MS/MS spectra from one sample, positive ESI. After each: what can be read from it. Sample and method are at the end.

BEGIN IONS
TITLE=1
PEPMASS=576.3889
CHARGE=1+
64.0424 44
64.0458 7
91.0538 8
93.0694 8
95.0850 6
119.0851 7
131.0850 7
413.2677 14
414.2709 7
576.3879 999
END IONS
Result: Ion formula probably C33H54NO7+. This scan alone may not settle the call. (p = 0.80). It comes off at 9.2 min.
Peaks:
- m/z 91.0538 C7H7+
- m/z 93.0694 C7H9+
- m/z 95.0850 C7H11+
- m/z 119.0851 C9H11+
- m/z 131.0850 C10H11+
- m/z 413.2677 C26H37O4+ (C7H17NO3 lost)
- m/z 576.3879 C33H54NO7+ (precursor)

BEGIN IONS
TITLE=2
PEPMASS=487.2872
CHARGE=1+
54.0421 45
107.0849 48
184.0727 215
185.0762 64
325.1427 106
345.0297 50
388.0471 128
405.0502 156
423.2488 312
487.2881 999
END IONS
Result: By mass alone: 107.0849 C8H11+. Formula: undetermined. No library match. It comes off at 9.2 min.

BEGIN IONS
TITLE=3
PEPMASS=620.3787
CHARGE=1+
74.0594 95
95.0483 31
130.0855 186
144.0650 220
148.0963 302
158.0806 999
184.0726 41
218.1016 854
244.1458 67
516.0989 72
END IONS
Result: Ranked ion formulas (unconfirmed): C34H54NO9+ (86% of fragment height). If C34H54NO9+: main product ions: 218.1016 C9H16NO5+, 158.0806 C7H12NO3+. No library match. It comes off at 9.3 min.

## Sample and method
Source given for the study: environmental samples
MS platform: LTQ Orbitrap Elite
Preparation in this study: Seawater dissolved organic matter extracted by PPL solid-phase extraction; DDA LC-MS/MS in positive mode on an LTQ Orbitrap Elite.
Method: positive mode DDA LC-MS/MS, LTQ Orbitrap Elite
Extract: PPL solid-phase extraction
Setting: coastal pier, diel sampling
Material: seawater dissolved organic matter
Study: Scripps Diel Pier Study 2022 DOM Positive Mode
